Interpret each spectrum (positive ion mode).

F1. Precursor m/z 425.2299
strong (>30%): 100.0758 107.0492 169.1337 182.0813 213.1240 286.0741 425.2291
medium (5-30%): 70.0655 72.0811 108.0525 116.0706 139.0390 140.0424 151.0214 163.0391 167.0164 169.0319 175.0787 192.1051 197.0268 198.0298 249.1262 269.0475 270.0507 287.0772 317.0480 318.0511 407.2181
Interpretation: Low-mass fragments fit 169.1337 C9H17N2O+, 139.0390 C7H7O3+, 116.0706 C5H10NO2+, 107.0492 C7H7O+, 100.0758 C5H10NO+, 72.0811 C4H10N+, 70.0655 C4H8N+. Candidate ion formulas, none certain: C22H29N6O3+ (73% of fragment height). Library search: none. It comes off at 1.8 min.

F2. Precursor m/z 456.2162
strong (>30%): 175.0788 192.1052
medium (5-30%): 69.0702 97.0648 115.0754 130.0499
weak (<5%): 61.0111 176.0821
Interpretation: Candidate ion formulas, none certain: C21H34N3O6S+ (97% of fragment height). The first would be C21H33N3O6S as [M+H]+. Assuming C21H34N3O6S+: assigned ions: 192.1052 C8H18NO2S+, 175.0788 C8H15O2S+, 130.0499 C5H8NO3+, 115.0754 C6H11O2+, 97.0648 C6H9O+, 69.0702 C5H9+, 61.0111 C2H5S+. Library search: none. It comes off at 1.8 min.

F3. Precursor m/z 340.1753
strong (>30%): 85.0285 [C4H5O2+] 137.0597 [C8H9O2+] 164.0706 [C9H10NO2+] 340.1755 [C17H26NO6+ (precursor)]
medium (5-30%): 60.0812 [C3H10N+] 141.0182 [C6H5O4+] 144.1019 [C7H14NO2+] 145.0495 [C6H9O4+] 165.0743 179.0702 [C10H11O3+] 281.1016 [C14H17O6+ (loss of C3H9N)]
weak (<5%): 113.0233 [C5H5O3+]
Interpretation: C17H26NO6+; most likely C17H25NO6 as [M+H]+. No structure assigned. Likely class: Fatty Acyls. It comes off at 1.9 min.
Ranked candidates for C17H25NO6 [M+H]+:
- 0.16 COc1cc(CCC(=O)OC(CC(=O)[O-])C[N+](C)(C)C)ccc1O (in silico)
- 0.84 something else

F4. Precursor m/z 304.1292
strong (>30%): 130.0651 [C9H8N+ indolylmethyl (quinolinium)]
medium (5-30%): 84.0445 [C4H6NO+] 85.0285 [C4H5O2+] 129.0658 [C5H9N2O2+] 130.0506 [C5H8NO3+] 147.0764 [C5H11N2O3+] 158.0601 [C10H8NO+] 172.0427 175.0865 [C10H11N2O+]
weak (<5%): 241.0972 [C14H13N2O2+ (loss of CH5NO2)]
Interpretation: Likely indol-3-ylacetylglutamine, NC(=O)CCC(NC(=O)Cc1c[nH]c2ccccc12)C(=O)O (C15H17N3O4, [M+H]+). Likely class: Carboxylic acids and derivatives. It comes off at 1.9 min.
Ranked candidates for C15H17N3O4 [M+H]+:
- 0.71 indol-3-ylacetylglutamine, NC(=O)CCC(NC(=O)Cc1c[nH]c2ccccc12)C(=O)O
- 0.29 something else

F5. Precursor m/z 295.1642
strong (>30%): 295.1647 [C15H23N2O4+ (precursor)]
medium (5-30%): 55.0548 [C4H7+] 70.0655 [C4H8N+] 72.0811 [C4H10N+] 91.0543 [C7H7+] 96.0444 [C5H6NO+] 101.0597 [C5H9O2+] 116.0706 [C5H10NO2+] 136.0759 [C8H10NO+] 150.0777 159.0766 [C6H11N2O3+] 195.1129 [C10H15N2O2+]
weak (<5%): 83.0493 [C5H7O+] 84.0810 [C5H10N+] 85.0285 [C4H5O2+] 98.0601 [C5H8NO+] 113.0709 [C5H9N2O+] 114.0551 [C5H8NO2+] 115.0865 [C5H11N2O+] 120.0809 [C8H10N+] 130.0500 [C5H8NO3+] 133.0761 [C8H9N2+] 147.0443 [C9H7O2+] 166.0863 [C9H12NO2+] 177.1027 [C10H13N2O+] 208.0425 223.1073 [C11H15N2O3+ (loss of C4H8O)] 277.1175
Interpretation: Tentatively H-Tyr-Leu-OH, CC(C)CC(NC(=O)C(N)Cc1ccc(O)cc1)C(=O)O or a related isomer (C15H22N2O4, [M+H]+). This scan alone may not settle the call. It comes off at 1.8 min.
Ranked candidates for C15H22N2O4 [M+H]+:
- 0.07 H-Tyr-Ile-OH, CCC(C)C(NC(=O)C(N)Cc1ccc(O)cc1)C(=O)O
- 0.06 H-Tyr-Leu-OH, CC(C)CC(NC(=O)C(N)Cc1ccc(O)cc1)C(=O)O
- 0.87 something else

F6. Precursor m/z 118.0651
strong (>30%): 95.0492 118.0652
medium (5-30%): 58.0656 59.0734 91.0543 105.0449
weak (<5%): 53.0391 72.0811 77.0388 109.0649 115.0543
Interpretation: Composition C8H8N+; not identified further. It comes off at 1.8 min.

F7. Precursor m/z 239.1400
strong (>30%): 84.0809 [C5H10N+] 120.0655 [C4H10NO3+] 134.0964 [C9H12N+] 148.1120 [C10H14N+ (loss of C2H5NO3)] 165.0547 [C9H9O3+ (loss of C3H10N2)] 175.1231 [C11H15N2+ (loss of CH2O2 + H2O)] 193.1337 [C11H17N2O+ (loss of CH2O2)] 211.1441 [C11H19N2O2+ (loss of CO)] 221.1288 [C12H17N2O2+ (loss of H2O)] 239.1390 [C12H19N2O3+ (precursor)]
medium (5-30%): 56.0500 [C3H6N+] 74.0603 [C3H8NO+] 82.0653 [C5H8N+] 91.0542 [C7H7+] 94.0651 [C6H8N+] 102.0549 [C4H8NO2+] 126.0550 [C6H8NO2+] 130.0863 [C6H12NO2+] 151.1229 [C9H15N2+ (loss of C3H4O3)] 166.1227 [C10H16NO+ (loss of C2H3NO2)] 176.1069 [C11H14NO+ (loss of CH5NO2)] 190.0496 193.0995 194.1176 [C11H16NO2+ (loss of CH3NO)] 197.1285 [C10H17N2O2+ (loss of C2H2O)] 221.0928 222.0762 225.0872
Interpretation: C12H19N2O3+; most likely C12H18N2O3 as [M+H]+. No structure assigned. Likely class: Carboxylic acids and derivatives. It comes off at 2.0 min.

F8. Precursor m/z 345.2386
strong (>30%): 100.0757 [C5H10NO+] 345.2392 [C17H33N2O5+ (precursor)]
medium (5-30%): 57.0704 [C4H9+] 60.0813 [C3H10N+] 85.0285 [C4H5O2+] 85.0649 [C5H9O+] 93.0699 [C7H9+] 101.0597 [C5H9O2+] 116.0706 [C5H10NO2+] 118.0863 [C5H12NO2+] 137.0598 [C8H9O2+] 144.1020 [C7H14NO2+] 151.1119 [C10H15O+] 168.0656 [C8H10NO3+] 187.1081 [C8H15N2O3+] 202.1074 [C9H16NO4+] 202.1434 [C10H20NO3+] 286.1645 [C14H24NO5+ (loss of C3H9N)]
weak (<5%): 86.0965 [C5H12N+] 123.1168 [C9H15+]
Interpretation: Tentative composition C17H33N2O5+. Another ion of the same compound would help confirm this. It comes off at 1.9 min.

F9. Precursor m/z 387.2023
strong (>30%): 119.0855 [C9H11+] 133.1012 [C10H13+] 175.1482 [C13H19+]
medium (5-30%): 81.0700 [C6H9+] 95.0855 [C7H11+] 99.0805 [C6H11O+] 133.0648 [C9H9O+] 135.1168 [C10H15+] 176.1515 193.0857 [C11H13O3+] 193.1586 [C13H21O+] 211.1442
weak (<5%): 105.0699 [C8H9+] 107.0855 [C8H11+] 141.0182 [C6H5O4+] 194.0896
Interpretation: C19H31O8+; most likely C19H30O8 as [M+H]+. No structure assigned. It comes off at 1.8 min.

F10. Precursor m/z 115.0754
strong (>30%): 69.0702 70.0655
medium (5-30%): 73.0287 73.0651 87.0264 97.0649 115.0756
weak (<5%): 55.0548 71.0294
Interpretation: Losses from the precursor: C2H2O to 73.0651, CH2O2 to 69.0702. Low-mass fragments fit 97.0649 C6H9O+, 73.0651 C4H9O+, 73.0287 C3H5O2+, 70.0655 C4H8N+, 69.0702 C5H9+. Formula: undetermined. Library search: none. It comes off at 1.8 min.

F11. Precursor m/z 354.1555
strong (>30%): 151.0391 [C8H7O3+] 178.0499 [C9H8NO3+] 354.1549 [C17H24NO7+ (precursor)]
medium (5-30%): 60.0813 [C3H10N+] 85.0285 [C4H5O2+] 144.1020 [C7H14NO2+] 178.0856 [C10H12NO2+]
weak (<5%): 131.0856 [C10H11+] 179.0820
Interpretation: C17H24NO7+; most likely C17H23NO7 as [M+H]+. No structure assigned. It comes off at 1.9 min.
Ranked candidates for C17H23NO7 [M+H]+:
- 0.19 COc1cc(C(=O)CC(=O)OC(CC(=O)[O-])C[N+](C)(C)C)ccc1O (in silico)
- 0.81 something else

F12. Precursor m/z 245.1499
strong (>30%): 84.0445 [C4H6NO+] 91.0543 [C7H7+] 129.0658 [C5H9N2O2+] 130.0499 [C5H8NO3+] 136.0758 [C8H10NO+]
medium (5-30%): 56.0500 [C3H6N+] 81.0701 [C6H9+] 83.0606 [C4H7N2+] 85.0285 [C4H5O2+] 101.0710 [C4H9N2O+] 102.0550 [C4H8NO2+] 122.0270 131.0536 192.1381 198.1489 210.1489 211.1523 228.1599
weak (<5%): 116.0706 [C5H10NO2+] 147.0767 [C5H11N2O3+ (loss of C6H10O)]
Interpretation: Tentatively hexanoylglutamine, CCCCCC(=O)NC(CCC(N)=O)C(=O)O or a related isomer (C11H20N2O4, [M+H]+). Likely class: Carboxylic acids and derivatives. It comes off at 1.9 min.
Ranked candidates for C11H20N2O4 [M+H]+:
- 0.09 hexanoylglutamine, CCCCCC(=O)NC(CCC(N)=O)C(=O)O
- 0.03 isocaproylglutamine, CC(C)CCC(=O)NC(CCC(N)=O)C(=O)O
- 0.88 something else

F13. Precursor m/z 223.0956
strong (>30%): 131.0491 [C9H7O+ (loss of C3H8O3)] 163.0754 [C10H11O2+ (loss of C2H4O2)]
medium (5-30%): 103.0542 [C8H7+] 117.0698 [C9H9+] 137.0597 [C8H9O2+ (loss of C4H6O2)] 145.0649 [C10H9O+ (loss of C2H6O3)] 147.0440 [C9H7O2+ (loss of C3H8O2)] 161.0598 [C10H9O2+ (loss of C2H6O2)] 177.1024 205.0828
weak (<5%): 132.0523
Interpretation: C12H15O4+; most likely C12H14O4 as [M+H]+. No structure assigned. It comes off at 2.0 min.
Ranked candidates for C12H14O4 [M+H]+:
- 0.11 coniferyl acetate, COc1cc(C=CCOC(C)=O)ccc1O
- 0.89 something else

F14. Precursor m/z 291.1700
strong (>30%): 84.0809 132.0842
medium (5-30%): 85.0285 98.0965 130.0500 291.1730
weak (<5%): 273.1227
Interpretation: Low-mass fragments fit 130.0500 C5H8NO3+, 98.0965 C6H12N+, 85.0285 C4H5O2+, 84.0809 C5H10N+. Formula: undetermined. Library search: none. It comes off at 2.0 min.

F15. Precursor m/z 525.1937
strong (>30%): 216.0882 [C10H10N5O+] 300.1086 393.1519 [C16H21N6O6+]
medium (5-30%): 57.0340 [C3H5O+] 70.0654 [C4H8N+] 85.0285 [C4H5O2+] 116.0706 [C5H10NO2+] 130.0500 [C5H8NO3+] 204.0880 [C9H10N5O+] 219.1019 [C13H15O3+] 230.1041 [C11H12N5O+] 240.0879 263.1390 [C14H19N2O3+] 268.0828 301.1116 361.1257 375.1410
weak (<5%): 120.0807 [C8H10N+] 246.0985 258.0987 [C12H12N5O2+] 272.1140 297.1115 333.1308 343.1153
Interpretation: [M+H]+ of C21H28N6O10; best candidate, uncertain: COC(=O)NC(C(=O)OC)C(O)Cc1c(C)nc2n(C)c3c(ncn3C3OC(CO)C(O)C3O)c(=O)n12. Likely class: Purine nucleosides. It comes off at 2.0 min.
Ranked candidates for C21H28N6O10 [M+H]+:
- 0.58 COC(=O)NC(C(=O)OC)C(O)Cc1c(C)nc2n(C)c3c(ncn3C3OC(CO)C(O)C3O)c(=O)n12
- 0.42 something else

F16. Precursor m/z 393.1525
strong (>30%): 216.0880 [C10H10N5O+] 240.0880 [C12H10N5O+] 300.1086 [C14H14N5O3+ (loss of C2H7NO3)]
medium (5-30%): 199.0971 204.0881 [C9H10N5O+] 217.0960 217.1334 [C13H17N2O+] 230.1037 [C11H12N5O+] 246.0984 268.0827 272.1140 361.1255 [C15H17N6O5+ (loss of CH4O)] 393.1530 [C16H21N6O6+ (precursor)]
weak (<5%): 258.0983 301.1115 375.1416 [C16H19N6O5+ (loss of H2O)]
Interpretation: [M+H]+ of C16H20N6O6; best candidate, uncertain: COC(=O)NC(C(=O)OC)C(O)Cc1c(C)nc2n(C)c3nc[nH]c3c(=O)n12. It comes off at 2.0 min.
Ranked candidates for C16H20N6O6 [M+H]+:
- 0.66 COC(=O)NC(C(=O)OC)C(O)Cc1c(C)nc2n(C)c3nc[nH]c3c(=O)n12
- 0.03 COC(=O)NC(CC(O)c1c(C)nc2n(C)c3nc[nH]c3c(=O)n12)C(=O)OC (in silico)
- 0.31 something else

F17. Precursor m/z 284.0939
strong (>30%): 174.0914 [C11H12NO+] 194.0271 [C9H8NO2S+ (loss of C4H10O2)] 219.1137 220.0970 [C12H14NO3+ (loss of CH4OS)]
medium (5-30%): 56.0500 [C3H6N+] 74.0240 [C2H4NO2+] 75.0266 [C3H7S+] 84.0446 [C4H6NO+] 84.0809 [C5H10N+] 85.0286 [C4H5O2+] 86.0966 [C5H12N+] 91.0542 [C7H7+] 122.0601 [C7H8NO+] 131.0492 [C9H7O+] 132.1019 [C6H14NO2+] 146.0599 [C9H8NO+] 148.0394 [C8H6NO2+] 150.0914 [C9H12NO+] 153.0478 163.0753 [C10H11O2+] 166.0533 [C5H12NO3S+] 176.0166 178.0863 [C10H12NO2+] 188.0705 [C11H10NO2+ (loss of C2H8O2S)] 195.0300 197.1286 247.1090 266.1390
Interpretation: Tentative composition C13H18NO4S+. This scan alone may not settle the call. It comes off at 1.9 min.
Ranked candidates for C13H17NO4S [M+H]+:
- 0.14 4-methylsulfinyl-2-[(2-phenylacetyl)amino]butanoic acid, CS(=O)CCC(NC(=O)Cc1ccccc1)C(=O)O (in silico)
- 0.86 something else

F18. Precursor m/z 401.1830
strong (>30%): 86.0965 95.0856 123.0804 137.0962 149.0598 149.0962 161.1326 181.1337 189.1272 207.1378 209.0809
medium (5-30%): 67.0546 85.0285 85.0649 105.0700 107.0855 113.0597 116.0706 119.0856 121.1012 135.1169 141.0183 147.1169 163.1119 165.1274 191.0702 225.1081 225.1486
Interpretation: Candidate ion formulas, none certain: C18H30N2O6P+ (100% of fragment height). The first would be C18H29N2O6P as [M+H]+. Assuming C18H30N2O6P+: fragment formulas: 225.1486 C13H21O3+, 207.1378 C13H19O2+, 191.0702 C11H11O3+, 189.1272 C13H17O+, 181.1337 C10H17N2O+, 165.1274 C11H17O+, 163.1119 C11H15O+, 161.1326 C12H17+, 149.0962 C10H13O+, 149.0598 C9H9O2+, 147.1169 C11H15+, 137.0962 C9H13O+, 135.1169 C10H15+, 123.0804 C8H11O+, 121.1012 C9H13+, 119.0856 C9H11+, 116.0706 C5H10NO2+, 113.0597 C6H9O2+, 107.0855 C8H11+, 105.0700 C8H9+, 95.0856 C7H11+, 86.0965 C5H12N+, 85.0649 C5H9O+, 85.0285 C4H5O2+, 67.0546 C5H7+. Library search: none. It comes off at 1.9 min.

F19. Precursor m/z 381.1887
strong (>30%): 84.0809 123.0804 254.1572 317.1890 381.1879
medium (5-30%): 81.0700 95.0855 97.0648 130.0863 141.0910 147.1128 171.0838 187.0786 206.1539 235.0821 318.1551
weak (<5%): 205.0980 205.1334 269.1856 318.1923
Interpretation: Low-mass fragments fit 147.1128 C6H15N2O2+, 141.0910 C8H13O2+, 130.0863 C6H12NO2+, 123.0804 C8H11O+, 97.0648 C6H9O+, 95.0855 C7H11+, 84.0809 C5H10N+, 81.0700 C6H9+. Candidate ion formulas, none certain: C16H33N2O4S2+ (100% of fragment height). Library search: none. It comes off at 1.8 min.

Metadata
Sample origin: Homo sapiens
Acquired on: Q Exactive
Preparation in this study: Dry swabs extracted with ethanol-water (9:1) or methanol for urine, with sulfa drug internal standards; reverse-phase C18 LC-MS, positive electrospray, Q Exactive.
Sample metadata: material: urine; method: C18 positive ESI, Q Exactive; extract: methanol; clinical group: healthy
Study: Amerindians UrbanizationGradient
Accession: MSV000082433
